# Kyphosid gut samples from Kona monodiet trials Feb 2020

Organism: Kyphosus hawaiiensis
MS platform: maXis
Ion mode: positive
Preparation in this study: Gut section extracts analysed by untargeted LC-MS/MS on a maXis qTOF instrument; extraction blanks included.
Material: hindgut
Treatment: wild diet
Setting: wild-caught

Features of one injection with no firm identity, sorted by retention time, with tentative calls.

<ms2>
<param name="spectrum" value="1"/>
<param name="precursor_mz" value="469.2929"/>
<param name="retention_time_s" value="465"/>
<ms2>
  <peak mz="155.0107" intensity="100" annotation="C3H8O5P+"/>
  <peak mz="98.9848" intensity="41" annotation="H4O4P+"/>
  <peak mz="173.0209" intensity="11" annotation="C3H10O6P+"/>
  <peak mz="156.0148" intensity="4"/>
  <peak mz="229.0478" intensity="4"/>
</ms2>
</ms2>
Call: Tentatively the lipid LPG O-16:1 (C22H45O8P, [M+H]+). Confidence 0.69.

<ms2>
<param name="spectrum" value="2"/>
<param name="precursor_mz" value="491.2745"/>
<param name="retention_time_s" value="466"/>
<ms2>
  <peak mz="491.2752" intensity="100" annotation="C22H45NaO8P+ precursor"/>
  <peak mz="176.9927" intensity="94" annotation="C3H7NaO5P+"/>
  <peak mz="251.0291" intensity="91" annotation="C6H13NaO7P+"/>
  <peak mz="195.0029" intensity="73" annotation="C3H9NaO6P+"/>
  <peak mz="399.2276" intensity="28" annotation="C19H37NaO5P+ (C3H8O3 lost)"/>
  <peak mz="417.2353" intensity="14"/>
  <peak mz="400.2304" intensity="8"/>
  <peak mz="252.0311" intensity="6"/>
  <peak mz="473.2618" intensity="6"/>
  <peak mz="488.3689" intensity="6"/>
  <peak mz="337.2729" intensity="5" annotation="C19H38NaO3+"/>
  <peak mz="401.2434" intensity="5" annotation="C19H39NaO5P+ (C3H6O3 lost)"/>
  <peak mz="177.9944" intensity="4"/>
  <peak mz="488.2339" intensity="4"/>
  <peak mz="196.0035" intensity="4"/>
  <peak mz="164.9186" intensity="3"/>
  <peak mz="339.2866" intensity="3"/>
  <peak mz="489.2307" intensity="3"/>
  <peak mz="253.0347" intensity="3"/>
  <peak mz="338.2712" intensity="3"/>
  <peak mz="158.9802" intensity="2"/>
  <peak mz="347.1938" intensity="2"/>
</ms2>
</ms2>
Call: Tentatively the lipid LPG O-16:1 (C22H45O8P, [M+Na]+). Confidence 0.69.

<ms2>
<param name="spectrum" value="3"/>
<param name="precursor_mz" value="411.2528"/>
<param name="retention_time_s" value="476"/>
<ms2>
  <peak mz="153.0182" intensity="100" annotation="C7H5O4+"/>
  <peak mz="139.0393" intensity="28" annotation="C7H7O3+"/>
  <peak mz="119.0856" intensity="12" annotation="C9H11+"/>
  <peak mz="91.0553" intensity="11" annotation="C7H7+"/>
  <peak mz="145.1006" intensity="9" annotation="C11H13+"/>
  <peak mz="165.0545" intensity="8" annotation="C9H9O3+"/>
  <peak mz="133.1010" intensity="8" annotation="C10H13+"/>
  <peak mz="154.0224" intensity="8"/>
  <peak mz="181.0501" intensity="7" annotation="C9H9O4+"/>
  <peak mz="131.0862" intensity="7" annotation="C10H11+"/>
  <peak mz="105.0715" intensity="7"/>
  <peak mz="159.1163" intensity="7" annotation="C12H15+"/>
  <peak mz="161.1327" intensity="6" annotation="C12H17+"/>
  <peak mz="93.0705" intensity="6" annotation="C7H9+"/>
  <peak mz="153.0545" intensity="6" annotation="C8H9O3+"/>
  <peak mz="79.0554" intensity="5"/>
  <peak mz="173.1321" intensity="5" annotation="C13H17+"/>
  <peak mz="147.1172" intensity="5" annotation="C11H15+"/>
  <peak mz="107.0863" intensity="5" annotation="C8H11+"/>
  <peak mz="195.0641" intensity="5"/>
  <peak mz="121.1021" intensity="4" annotation="C9H13+"/>
  <peak mz="81.0719" intensity="4"/>
</ms2>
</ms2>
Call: Tentatively CCC=CCC=CCC=CCC=CCC=CCCCC(=O)c1c(O)cc(O)cc1O or a related isomer (C26H34O4, [M+H]+). Confidence 0.52.
Possible structures (probability): CCC=CCC=CCC=CCC=CCC=CCCCC(=O)c1c(O)cc(O)cc1O as [M+H]+: 0.31; CCCC(O)CC=CCC=CCC=CCC=CCCCC(=O)c1c(O)cc(O)cc1O as [M+H-H2O]+: 0.03; none of these: 0.66

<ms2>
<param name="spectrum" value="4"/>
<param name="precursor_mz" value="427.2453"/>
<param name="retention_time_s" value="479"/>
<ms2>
  <peak mz="427.2448" intensity="100" annotation="C24H36NaO5+ precursor"/>
  <peak mz="315.1216" intensity="48" annotation="C16H20NaO5+"/>
  <peak mz="167.1043" intensity="30" annotation="C8H16NaO2+"/>
  <peak mz="301.1398" intensity="24"/>
  <peak mz="189.0150" intensity="18"/>
  <peak mz="168.1074" intensity="5"/>
  <peak mz="316.1198" intensity="5"/>
  <peak mz="317.1341" intensity="5"/>
  <peak mz="171.0084" intensity="5"/>
  <peak mz="302.1441" intensity="5"/>
  <peak mz="425.2492" intensity="4"/>
  <peak mz="158.9638" intensity="4"/>
</ms2>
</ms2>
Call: Best ion formula, uncertain: C24H36NaO5+. A better scan would help confirm this. Confidence 0.76.

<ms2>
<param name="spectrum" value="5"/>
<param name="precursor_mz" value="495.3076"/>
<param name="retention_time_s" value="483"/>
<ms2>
  <peak mz="155.0110" intensity="100" annotation="C3H8O5P+"/>
  <peak mz="98.9855" intensity="23"/>
  <peak mz="173.0206" intensity="17" annotation="C3H10O6P+"/>
  <peak mz="229.0438" intensity="6"/>
  <peak mz="156.0204" intensity="6"/>
  <peak mz="184.8890" intensity="5"/>
  <peak mz="226.9521" intensity="5"/>
  <peak mz="493.2884" intensity="5"/>
  <peak mz="492.2804" intensity="4"/>
  <peak mz="373.2140" intensity="4"/>
  <peak mz="95.0868" intensity="4"/>
</ms2>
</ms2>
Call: Best ion formula, uncertain: C24H48O8P+. A better scan would help confirm this. Confidence 0.76.

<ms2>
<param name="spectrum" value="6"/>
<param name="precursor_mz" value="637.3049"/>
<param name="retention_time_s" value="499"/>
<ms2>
  <peak mz="581.2422" intensity="100" annotation="C29H43O8P2+ (C4H8 lost)"/>
  <peak mz="337.0234" intensity="36" annotation="C11H15O8P2+"/>
  <peak mz="525.1799" intensity="35" annotation="C25H35O8P2+"/>
  <peak mz="582.2466" intensity="35"/>
  <peak mz="393.0860" intensity="34" annotation="C15H23O8P2+"/>
  <peak mz="637.3054" intensity="30" annotation="C33H51O8P2+ precursor"/>
  <peak mz="526.1833" intensity="10"/>
  <peak mz="583.2490" intensity="8"/>
  <peak mz="394.0897" intensity="7"/>
  <peak mz="469.1167" intensity="7"/>
  <peak mz="147.1171" intensity="6" annotation="C11H15+"/>
  <peak mz="239.0469" intensity="3"/>
  <peak mz="527.1840" intensity="3"/>
  <peak mz="295.1129" intensity="3"/>
  <peak mz="338.0233" intensity="2"/>
  <peak mz="581.3566" intensity="2"/>
  <peak mz="470.1167" intensity="2"/>
</ms2>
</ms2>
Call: Best ion formula, uncertain: C33H51O8P2+. Confidence 0.58.
Possible structures for C33H50O8P2 [M+H]+ (probability): CC(C)(C)c1ccc(OP2(=O)OCC3(CO2)COP(=O)(Oc2ccc(C(C)(C)C)cc2C(C)(C)C)OC3)c(C(C)(C)C)c1: 0.47; none of these: 0.53

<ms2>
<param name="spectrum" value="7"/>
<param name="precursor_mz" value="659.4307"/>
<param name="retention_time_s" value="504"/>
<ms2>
  <peak mz="109.1017" intensity="100" annotation="C8H13+"/>
  <peak mz="157.1004" intensity="30"/>
  <peak mz="147.0805" intensity="29" annotation="C10H11O+"/>
  <peak mz="213.1273" intensity="24" annotation="C15H17O+"/>
  <peak mz="161.0963" intensity="24" annotation="C11H13O+"/>
  <peak mz="135.0806" intensity="23" annotation="C9H11O+"/>
  <peak mz="145.1010" intensity="19" annotation="C11H13+"/>
  <peak mz="119.0850" intensity="18" annotation="C9H11+"/>
  <peak mz="159.0795" intensity="18"/>
  <peak mz="133.1005" intensity="18" annotation="C10H13+"/>
  <peak mz="110.1049" intensity="17"/>
  <peak mz="149.0964" intensity="17" annotation="C10H13O+"/>
  <peak mz="173.1313" intensity="16"/>
  <peak mz="199.1478" intensity="15" annotation="C15H19+"/>
  <peak mz="173.0956" intensity="15" annotation="C12H13O+"/>
  <peak mz="197.1304" intensity="15"/>
  <peak mz="143.0859" intensity="15" annotation="C11H11+"/>
  <peak mz="195.1168" intensity="14" annotation="C15H15+"/>
  <peak mz="211.1461" intensity="13"/>
  <peak mz="659.4254" intensity="13" annotation="C42H59O6+ precursor"/>
  <peak mz="209.1337" intensity="12" annotation="C16H17+"/>
  <peak mz="183.1171" intensity="12" annotation="C14H15+"/>
</ms2>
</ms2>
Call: [M+H]+ of C42H58O6, probably Fucoxanthin, CC(=O)OC1CC(C)(C)C(=C=CC(C)=CC=CC(C)=CC=CC=C(C)C=CC=C(C)C(=O)CC23OC2(C)CC(O)CC3(C)C)C(C)(O)C1. Likely class: Prenol lipids. Confidence 0.85.
Possible structures for C42H58O6 [M+H]+ (probability): Fucoxanthin, CC(=O)OC1CC(C)(C)C(=C=CC(C)=CC=CC(C)=CC=CC=C(C)C=CC=C(C)C(=O)CC23OC2(C)CC(O)CC3(C)C)C(C)(O)C1: 0.85; none of these: 0.15

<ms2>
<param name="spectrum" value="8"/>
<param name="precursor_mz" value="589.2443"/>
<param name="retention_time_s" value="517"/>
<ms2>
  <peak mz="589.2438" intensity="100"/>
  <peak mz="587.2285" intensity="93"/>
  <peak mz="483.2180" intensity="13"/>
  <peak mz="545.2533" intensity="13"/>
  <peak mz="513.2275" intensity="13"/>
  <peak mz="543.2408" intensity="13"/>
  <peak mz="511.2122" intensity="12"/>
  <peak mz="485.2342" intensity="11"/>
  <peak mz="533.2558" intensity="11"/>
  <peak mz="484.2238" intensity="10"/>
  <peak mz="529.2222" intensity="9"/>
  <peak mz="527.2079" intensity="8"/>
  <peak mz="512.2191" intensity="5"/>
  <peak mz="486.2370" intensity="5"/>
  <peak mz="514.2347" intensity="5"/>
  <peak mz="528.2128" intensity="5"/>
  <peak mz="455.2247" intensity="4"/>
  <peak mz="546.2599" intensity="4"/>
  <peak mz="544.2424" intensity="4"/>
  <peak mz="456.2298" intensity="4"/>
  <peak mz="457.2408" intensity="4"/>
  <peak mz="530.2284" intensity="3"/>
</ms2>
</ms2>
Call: Best ion formula, uncertain: C35H33N4O5+.

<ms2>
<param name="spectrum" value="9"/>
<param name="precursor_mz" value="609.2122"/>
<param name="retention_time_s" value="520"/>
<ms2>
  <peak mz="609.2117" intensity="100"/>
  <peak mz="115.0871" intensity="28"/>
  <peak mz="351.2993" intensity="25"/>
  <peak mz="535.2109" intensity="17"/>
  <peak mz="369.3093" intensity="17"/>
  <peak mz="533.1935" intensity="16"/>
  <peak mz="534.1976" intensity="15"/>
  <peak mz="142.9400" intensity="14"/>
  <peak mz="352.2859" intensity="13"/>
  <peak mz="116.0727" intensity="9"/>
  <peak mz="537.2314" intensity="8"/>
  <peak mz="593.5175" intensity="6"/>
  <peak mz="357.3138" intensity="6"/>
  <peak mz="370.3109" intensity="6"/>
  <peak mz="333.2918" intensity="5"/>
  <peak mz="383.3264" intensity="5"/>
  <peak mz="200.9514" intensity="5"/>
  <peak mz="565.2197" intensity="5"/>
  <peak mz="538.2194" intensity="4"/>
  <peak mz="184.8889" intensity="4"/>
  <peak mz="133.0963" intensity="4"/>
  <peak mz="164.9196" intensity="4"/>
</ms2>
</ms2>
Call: By mass alone: 115.0871 C5H11N2O+.

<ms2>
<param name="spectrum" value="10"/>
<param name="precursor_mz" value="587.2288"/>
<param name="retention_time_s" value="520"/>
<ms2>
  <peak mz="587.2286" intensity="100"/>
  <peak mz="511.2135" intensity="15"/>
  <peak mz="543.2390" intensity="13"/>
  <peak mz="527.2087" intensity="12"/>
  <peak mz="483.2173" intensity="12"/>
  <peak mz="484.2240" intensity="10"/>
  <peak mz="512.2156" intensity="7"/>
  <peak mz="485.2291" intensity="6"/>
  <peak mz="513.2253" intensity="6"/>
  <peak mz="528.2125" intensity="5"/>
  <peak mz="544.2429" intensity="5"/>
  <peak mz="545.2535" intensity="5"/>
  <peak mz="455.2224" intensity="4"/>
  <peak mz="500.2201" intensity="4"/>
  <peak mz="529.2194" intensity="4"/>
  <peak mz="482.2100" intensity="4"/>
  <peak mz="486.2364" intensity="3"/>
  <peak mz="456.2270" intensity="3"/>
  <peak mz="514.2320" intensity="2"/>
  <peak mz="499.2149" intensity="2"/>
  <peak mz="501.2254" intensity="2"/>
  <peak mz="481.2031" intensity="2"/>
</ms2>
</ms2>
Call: Neutral losses: CO2 to 543.2390, C2H4O2 to 527.2087.

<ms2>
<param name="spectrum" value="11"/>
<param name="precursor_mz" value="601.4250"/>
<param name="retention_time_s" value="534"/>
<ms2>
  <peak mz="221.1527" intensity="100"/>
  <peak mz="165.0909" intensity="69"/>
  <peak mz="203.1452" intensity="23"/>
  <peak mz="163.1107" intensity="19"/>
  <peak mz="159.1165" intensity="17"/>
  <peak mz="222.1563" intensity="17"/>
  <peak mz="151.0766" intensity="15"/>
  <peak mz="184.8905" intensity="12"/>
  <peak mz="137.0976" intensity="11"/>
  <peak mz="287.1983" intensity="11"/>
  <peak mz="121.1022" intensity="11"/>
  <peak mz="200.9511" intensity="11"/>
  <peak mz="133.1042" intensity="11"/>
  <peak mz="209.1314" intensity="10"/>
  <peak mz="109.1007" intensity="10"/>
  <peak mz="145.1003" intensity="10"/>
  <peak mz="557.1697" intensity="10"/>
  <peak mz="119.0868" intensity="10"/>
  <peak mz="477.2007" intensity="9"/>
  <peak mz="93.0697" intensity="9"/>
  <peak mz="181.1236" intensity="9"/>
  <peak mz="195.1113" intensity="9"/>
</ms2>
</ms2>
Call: Best ion formula, uncertain: C40H57O4+. A better scan would help confirm this.

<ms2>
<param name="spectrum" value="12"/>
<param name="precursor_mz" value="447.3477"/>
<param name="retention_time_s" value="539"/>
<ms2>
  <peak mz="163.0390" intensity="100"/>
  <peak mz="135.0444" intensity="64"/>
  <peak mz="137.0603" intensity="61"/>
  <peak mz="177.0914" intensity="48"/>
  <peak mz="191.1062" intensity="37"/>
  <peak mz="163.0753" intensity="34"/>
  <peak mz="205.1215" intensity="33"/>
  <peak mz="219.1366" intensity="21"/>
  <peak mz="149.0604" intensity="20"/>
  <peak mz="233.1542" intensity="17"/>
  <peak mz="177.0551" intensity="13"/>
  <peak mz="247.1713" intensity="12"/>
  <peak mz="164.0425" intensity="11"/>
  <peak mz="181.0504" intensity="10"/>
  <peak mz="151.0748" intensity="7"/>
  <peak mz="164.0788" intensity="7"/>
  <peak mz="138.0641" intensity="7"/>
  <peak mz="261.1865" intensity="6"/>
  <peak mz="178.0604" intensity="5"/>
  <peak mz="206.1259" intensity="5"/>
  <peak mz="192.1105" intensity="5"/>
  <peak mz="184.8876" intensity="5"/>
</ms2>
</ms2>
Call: Candidate ion formulas, none certain: C28H47O4+ 0.70. If C28H47O4+: fragments: 233.1542 C15H21O2+, 191.1062 C12H15O2+, 181.0504 C9H9O4+, 177.0914 C11H13O2+, 177.0551 C10H9O3+, 163.0753 C10H11O2+, 163.0390 C9H7O3+, 151.0748 C9H11O2+, 149.0604 C9H9O2+, 137.0603 C8H9O2+, 135.0444 C8H7O2+.

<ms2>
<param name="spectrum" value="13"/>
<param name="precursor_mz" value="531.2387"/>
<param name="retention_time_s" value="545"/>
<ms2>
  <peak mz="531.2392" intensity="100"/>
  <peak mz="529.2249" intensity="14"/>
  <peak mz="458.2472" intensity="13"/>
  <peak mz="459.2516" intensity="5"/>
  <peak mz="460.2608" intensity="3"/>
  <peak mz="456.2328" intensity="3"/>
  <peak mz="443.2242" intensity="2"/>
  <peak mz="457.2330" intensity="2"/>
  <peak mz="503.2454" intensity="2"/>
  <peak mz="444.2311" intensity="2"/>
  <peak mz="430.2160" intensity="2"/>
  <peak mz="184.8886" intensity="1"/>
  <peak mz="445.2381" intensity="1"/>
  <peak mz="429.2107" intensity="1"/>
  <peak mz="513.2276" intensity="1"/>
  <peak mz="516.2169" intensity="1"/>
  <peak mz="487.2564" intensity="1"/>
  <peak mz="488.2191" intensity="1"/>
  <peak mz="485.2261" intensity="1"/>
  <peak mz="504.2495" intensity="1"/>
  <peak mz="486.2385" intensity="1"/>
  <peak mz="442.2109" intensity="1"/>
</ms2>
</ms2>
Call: Best ion formula, uncertain: C33H31N4O3+.

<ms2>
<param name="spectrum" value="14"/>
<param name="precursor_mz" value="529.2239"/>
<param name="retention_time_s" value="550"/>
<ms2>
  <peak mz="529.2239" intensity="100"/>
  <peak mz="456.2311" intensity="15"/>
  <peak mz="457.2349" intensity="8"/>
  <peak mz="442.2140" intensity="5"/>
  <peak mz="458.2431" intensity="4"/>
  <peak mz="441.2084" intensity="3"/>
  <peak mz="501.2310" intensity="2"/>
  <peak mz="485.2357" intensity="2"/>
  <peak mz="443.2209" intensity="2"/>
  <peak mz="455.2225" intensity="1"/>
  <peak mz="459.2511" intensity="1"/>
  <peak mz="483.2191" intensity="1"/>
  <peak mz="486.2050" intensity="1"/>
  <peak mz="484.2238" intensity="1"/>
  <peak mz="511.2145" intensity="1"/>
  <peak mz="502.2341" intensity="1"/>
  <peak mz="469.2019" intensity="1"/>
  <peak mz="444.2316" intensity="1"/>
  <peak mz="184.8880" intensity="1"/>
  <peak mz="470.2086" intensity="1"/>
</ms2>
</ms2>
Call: Neutral losses: CO to 501.2310, CO2 to 485.2357. Candidate ion formulas, none certain: C28H34N4NaO3S+ 0.11.

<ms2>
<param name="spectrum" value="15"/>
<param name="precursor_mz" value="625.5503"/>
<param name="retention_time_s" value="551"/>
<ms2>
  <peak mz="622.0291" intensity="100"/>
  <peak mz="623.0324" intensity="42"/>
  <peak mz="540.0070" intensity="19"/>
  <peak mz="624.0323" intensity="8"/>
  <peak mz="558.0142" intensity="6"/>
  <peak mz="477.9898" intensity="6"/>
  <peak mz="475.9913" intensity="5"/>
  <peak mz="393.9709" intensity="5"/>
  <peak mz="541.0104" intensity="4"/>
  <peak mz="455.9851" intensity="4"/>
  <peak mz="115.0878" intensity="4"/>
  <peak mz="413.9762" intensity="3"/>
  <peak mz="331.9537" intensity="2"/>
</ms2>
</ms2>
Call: The ion is C37H73N2O5+. Some main peaks are unassigned, so the spectrum may be mixed.

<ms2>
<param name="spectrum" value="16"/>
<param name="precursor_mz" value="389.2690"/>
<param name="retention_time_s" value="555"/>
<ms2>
  <peak mz="389.2697" intensity="100" annotation="C24H37O4+ precursor"/>
  <peak mz="149.0242" intensity="20" annotation="C8H5O3+"/>
  <peak mz="205.0532" intensity="3"/>
  <peak mz="184.8887" intensity="3"/>
  <peak mz="192.0426" intensity="2" annotation="C10H8O4+•"/>
  <peak mz="121.0270" intensity="2"/>
  <peak mz="185.8865" intensity="1"/>
</ms2>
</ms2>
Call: Best ion formula, uncertain: C24H37O4+. Confidence 0.60.
Possible structures for C24H36O4 [M+H]+ (probability): 2-hexadec-15-enoxycarbonylbenzoic acid, C=CCCCCCCCCCCCCCCOC(=O)c1ccccc1C(=O)O: 0.04; 2-[(E)-hexadec-8-enoxy]carbonylbenzoic acid, CCCCCCCC=CCCCCCCCOC(=O)c1ccccc1C(=O)O: 0.03; 2-[(E)-hexadec-1-enoxy]carbonylbenzoic acid, CCCCCCCCCCCCCCC=COC(=O)c1ccccc1C(=O)O: 0.03; none of these: 0.90

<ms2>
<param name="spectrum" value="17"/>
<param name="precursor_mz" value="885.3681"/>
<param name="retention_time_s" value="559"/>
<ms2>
  <peak mz="885.3687" intensity="100" annotation="C53H59O8P2+ precursor"/>
  <peak mz="119.0859" intensity="55" annotation="C9H11+"/>
  <peak mz="767.2931" intensity="53"/>
  <peak mz="689.2420" intensity="35" annotation="C38H43O8P2+"/>
  <peak mz="807.3172" intensity="33"/>
  <peak mz="768.2924" intensity="27" annotation="C51H46O3P2+•"/>
  <peak mz="808.3285" intensity="26" annotation="C47H54O8P2+•"/>
  <peak mz="649.2125" intensity="23" annotation="C35H39O8P2+"/>
  <peak mz="690.2452" intensity="17"/>
  <peak mz="377.0505" intensity="13" annotation="C21H15O3P2+"/>
  <peak mz="91.0558" intensity="12"/>
  <peak mz="571.1639" intensity="11" annotation="C29H33O8P2+"/>
  <peak mz="650.2102" intensity="9"/>
  <peak mz="729.2789" intensity="8"/>
  <peak mz="769.2936" intensity="7"/>
  <peak mz="495.1292" intensity="7" annotation="C30H25O3P2+"/>
  <peak mz="120.0896" intensity="7"/>
  <peak mz="184.8882" intensity="6"/>
  <peak mz="809.3245" intensity="6"/>
  <peak mz="284.8126" intensity="6"/>
</ms2>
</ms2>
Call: Tentatively CC(C)(c1ccccc1)c1ccc(OP2(=O)OCC3(CO2)COP(=O)(Oc2ccc(C(C)(C)c4ccccc4)cc2C(C)(C)c2ccccc2)OC3)c(C(C)(C)c2ccccc2)c1 (C53H58O8P2, [M+H]+). Confidence 0.55.
Possible structures for C53H58O8P2 [M+H]+ (probability): CC(C)(c1ccccc1)c1ccc(OP2(=O)OCC3(CO2)COP(=O)(Oc2ccc(C(C)(C)c4ccccc4)cc2C(C)(C)c2ccccc2)OC3)c(C(C)(C)c2ccccc2)c1: 0.55; none of these: 0.45

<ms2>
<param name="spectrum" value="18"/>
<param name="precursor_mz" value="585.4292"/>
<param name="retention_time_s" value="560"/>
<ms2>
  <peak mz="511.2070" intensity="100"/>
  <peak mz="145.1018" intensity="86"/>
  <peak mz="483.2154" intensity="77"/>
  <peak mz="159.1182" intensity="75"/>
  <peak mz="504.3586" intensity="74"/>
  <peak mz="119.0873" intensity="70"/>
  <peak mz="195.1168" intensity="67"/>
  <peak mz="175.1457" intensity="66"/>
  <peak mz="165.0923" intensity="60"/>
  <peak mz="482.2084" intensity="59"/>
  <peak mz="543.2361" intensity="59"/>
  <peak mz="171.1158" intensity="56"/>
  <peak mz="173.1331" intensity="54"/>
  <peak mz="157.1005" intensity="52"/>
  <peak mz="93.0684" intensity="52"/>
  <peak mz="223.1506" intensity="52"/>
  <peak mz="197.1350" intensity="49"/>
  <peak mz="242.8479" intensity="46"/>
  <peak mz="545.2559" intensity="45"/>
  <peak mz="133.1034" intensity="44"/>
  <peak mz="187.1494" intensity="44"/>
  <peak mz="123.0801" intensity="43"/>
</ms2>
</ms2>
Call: Best ion formula, uncertain: C40H57O3+.

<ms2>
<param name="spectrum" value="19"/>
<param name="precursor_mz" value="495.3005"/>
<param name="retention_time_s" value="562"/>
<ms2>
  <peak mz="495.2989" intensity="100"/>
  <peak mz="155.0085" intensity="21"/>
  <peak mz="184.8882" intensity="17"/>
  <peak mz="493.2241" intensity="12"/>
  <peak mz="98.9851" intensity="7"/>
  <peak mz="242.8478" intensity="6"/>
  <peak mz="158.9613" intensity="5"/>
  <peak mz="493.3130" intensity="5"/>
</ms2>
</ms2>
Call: Best ion formula, uncertain: C33H39N2O2+. A better scan would help confirm this.

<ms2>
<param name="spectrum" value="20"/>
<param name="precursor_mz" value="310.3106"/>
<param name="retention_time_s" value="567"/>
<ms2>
  <peak mz="88.0767" intensity="100" annotation="C4H10NO+"/>
  <peak mz="123.0826" intensity="50"/>
</ms2>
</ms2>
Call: The ion is C20H40NO+. A better scan would help confirm this. Confidence 0.94.

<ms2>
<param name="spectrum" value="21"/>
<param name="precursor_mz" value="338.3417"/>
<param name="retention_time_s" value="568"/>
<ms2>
  <peak mz="135.1172" intensity="100" annotation="C10H15+"/>
  <peak mz="83.0867" intensity="87"/>
  <peak mz="338.3407" intensity="85" annotation="C22H44NO+ precursor"/>
  <peak mz="149.1327" intensity="76" annotation="C11H17+"/>
  <peak mz="121.1021" intensity="74" annotation="C9H13+"/>
  <peak mz="97.1024" intensity="74"/>
  <peak mz="100.0768" intensity="62" annotation="C5H10NO+"/>
  <peak mz="107.0860" intensity="54" annotation="C8H11+"/>
  <peak mz="95.0868" intensity="51"/>
  <peak mz="128.1070" intensity="50" annotation="C7H14NO+"/>
  <peak mz="303.3015" intensity="45"/>
  <peak mz="139.1118" intensity="44" annotation="C9H15O+"/>
  <peak mz="114.0924" intensity="42" annotation="C6H12NO+"/>
  <peak mz="93.0704" intensity="42" annotation="C7H9+"/>
  <peak mz="111.0809" intensity="42" annotation="C7H11O+"/>
  <peak mz="321.3151" intensity="40" annotation="C22H41O+ (NH3 lost)"/>
  <peak mz="111.1173" intensity="37" annotation="C8H15+"/>
  <peak mz="109.1019" intensity="36" annotation="C8H13+"/>
  <peak mz="81.0706" intensity="36" annotation="C6H9+"/>
  <peak mz="163.1476" intensity="36" annotation="C12H19+"/>
  <peak mz="97.0662" intensity="35"/>
  <peak mz="296.3301" intensity="34"/>
</ms2>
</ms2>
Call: Tentatively the lipid FA 22:1 amide (C22H43NO, [M+H]+). Confidence 0.98.

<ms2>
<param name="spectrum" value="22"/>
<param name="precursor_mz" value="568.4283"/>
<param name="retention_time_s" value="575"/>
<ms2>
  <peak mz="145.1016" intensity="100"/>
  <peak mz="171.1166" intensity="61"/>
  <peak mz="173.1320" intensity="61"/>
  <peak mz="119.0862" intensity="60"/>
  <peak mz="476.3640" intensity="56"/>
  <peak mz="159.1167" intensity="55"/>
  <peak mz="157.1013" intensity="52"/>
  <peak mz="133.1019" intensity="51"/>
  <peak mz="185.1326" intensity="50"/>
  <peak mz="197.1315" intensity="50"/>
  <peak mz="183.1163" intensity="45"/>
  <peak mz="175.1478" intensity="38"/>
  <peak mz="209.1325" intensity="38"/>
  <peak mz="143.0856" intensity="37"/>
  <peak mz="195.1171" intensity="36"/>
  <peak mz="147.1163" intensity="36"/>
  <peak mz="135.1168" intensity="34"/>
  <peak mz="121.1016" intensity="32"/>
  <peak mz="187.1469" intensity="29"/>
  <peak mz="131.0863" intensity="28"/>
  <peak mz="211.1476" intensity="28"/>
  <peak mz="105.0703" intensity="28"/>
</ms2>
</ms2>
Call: By mass alone: 171.1166 C13H15+, 159.1167 C12H15+, 157.1013 C12H13+, 145.1016 C11H13+, 143.0856 C11H11+, 135.1168 C10H15+, 133.1019 C10H13+, 131.0863 C10H11+, 121.1016 C9H13+, 119.0862 C9H11+, 105.0703 C8H9+.
